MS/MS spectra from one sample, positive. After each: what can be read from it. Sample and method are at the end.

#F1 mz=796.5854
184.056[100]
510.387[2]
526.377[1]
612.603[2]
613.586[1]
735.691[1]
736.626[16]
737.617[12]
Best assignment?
Tentative composition C45H83NO8P+. Some main peaks are unassigned, so the spectrum may be mixed. RT = 1178 s

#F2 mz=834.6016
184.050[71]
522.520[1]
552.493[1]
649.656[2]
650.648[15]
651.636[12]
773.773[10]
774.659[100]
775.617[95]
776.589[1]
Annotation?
Tentative composition C48H85NO8P+. Some main peaks are unassigned, so the spectrum may be mixed. RT = 1185 s

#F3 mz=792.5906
184.072[100]
506.404[2]
526.382[9]
552.425[2]
608.584[2]
651.582[2]
731.593[7]
732.609[80]
733.577[25] <C44H80NO5P+•>
Which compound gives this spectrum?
Tentative composition C46H83NO7P+. Likely class: Glycerophospholipids. RT = 1191 s

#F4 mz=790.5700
146.982[20] <C2H5NaO4P+>
184.074[1]
585.526[18] <C39H69O3+>
586.530[4]
607.509[44]
608.512[10]
731.502[100] <C41H73NaO7P+>
732.505[25]
790.576[14] <precursor>
What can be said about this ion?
C44H82NNaO7P+; most likely C44H82NO7P as [M+Na]+. No structure assigned. Likely class: Glycerophospholipids. RT = 1194 s

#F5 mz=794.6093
184.038[100] <C4H11NO5P+>
508.412[1]
611.538[13]
612.520[1]
734.837[6]
735.544[70]
736.535[5]
Annotation?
C46H85NO7P+; most likely C46H84NO7P as [M+H]+. No structure assigned. Likely class: Glycerophospholipids. A better scan would help confirm this. RT = 1198 s

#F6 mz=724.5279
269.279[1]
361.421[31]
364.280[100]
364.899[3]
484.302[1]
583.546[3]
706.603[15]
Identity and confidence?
Tentative composition C41H75NO7P+. A better scan would help confirm this. RT = 1207 s

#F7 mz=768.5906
184.077[100] <C12H10NO+>
502.417[7]
506.381[2]
627.666[17]
707.669[7]
708.662[55]
709.652[18]
What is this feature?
Likely the lipid PC 36:2 (C44H84NO8P, [M+H-H2O]+). A better scan would help confirm this. RT = 1211 s

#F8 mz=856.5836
146.982[35] <C2H5NaO4P+>
469.271[2]
513.240[4] <C27H39NaO6P+>
651.537[18] <C43H71O4+>
652.541[2]
673.519[100]
674.524[12]
797.513[16] <C45H75NaO8P+>
798.514[2]
856.585[3] <precursor>
What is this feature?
A weak lead: PC 40:6, C48H84NO8P, [M+Na]+. RT = 1211 s

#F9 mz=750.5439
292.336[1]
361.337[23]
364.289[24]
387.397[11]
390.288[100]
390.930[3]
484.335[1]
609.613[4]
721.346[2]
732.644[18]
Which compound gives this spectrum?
Tentative composition C43H77NO7P+. A better scan would help confirm this. RT = 1217 s

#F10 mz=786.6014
184.061[100] <C8H10NO4+>
504.483[2]
522.423[2]
600.682[1]
601.531[3]
602.569[6] <C43H72N+>
725.654[11]
726.589[47]
727.688[1]
Identity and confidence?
Tentative composition C44H85NO8P+. Likely class: Glycerophospholipids. RT = 1225 s

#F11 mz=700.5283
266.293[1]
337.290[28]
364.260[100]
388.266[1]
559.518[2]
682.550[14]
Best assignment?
Tentative composition C39H75NO7P+. A better scan would help confirm this. RT = 1232 s

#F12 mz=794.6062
184.061[100] <C8H10NO4+>
611.656[1]
651.637[4]
652.623[36] <C41H82NO4+>
653.601[41] <C41H82O3P+>
733.633[3]
734.580[27]
735.554[11]
What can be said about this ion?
Likely the lipid PC 38:3 (C46H86NO8P, [M+H-H2O]+). RT = 1244 s

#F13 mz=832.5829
146.982[38] <C2H5NaO4P+>
203.180[1]
341.306[7] <C21H41O3+>
469.270[2]
489.239[4] <C25H39NaO6P+>
627.536[15]
649.518[100]
773.511[17] <C43H75NaO8P+>
832.585[4] <precursor>
What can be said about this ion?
A weak lead: PC 38:4, C46H84NO8P, [M+Na]+. RT = 1246 s

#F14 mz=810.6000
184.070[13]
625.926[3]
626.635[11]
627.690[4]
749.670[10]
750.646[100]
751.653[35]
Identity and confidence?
Tentative composition C46H85NO8P+. Some main peaks are unassigned, so the spectrum may be mixed. RT = 1252 s

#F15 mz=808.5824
146.982[90] <C2H5NaO4P+>
184.074[14]
263.237[2]
465.239[6] <C23H39NaO6P+>
469.270[2]
502.329[2]
603.536[49]
625.518[100]
749.511[30] <C41H75NaO8P+>
808.586[10] <precursor>
Annotation?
C44H84NNaO8P+; most likely C44H84NO8P as [M+Na]+. No structure assigned. Likely class: Glycerophospholipids. RT = 1257 s

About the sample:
Organism or sample type: Homo sapiens
MS platform: LTQ Velos ETD
Study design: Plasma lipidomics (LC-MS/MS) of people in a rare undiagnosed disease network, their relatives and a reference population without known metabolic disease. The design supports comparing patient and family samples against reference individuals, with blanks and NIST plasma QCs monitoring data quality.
Method: LC-MS/MS lipidomics positive mode
Clinical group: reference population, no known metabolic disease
Material: blood plasma
Title: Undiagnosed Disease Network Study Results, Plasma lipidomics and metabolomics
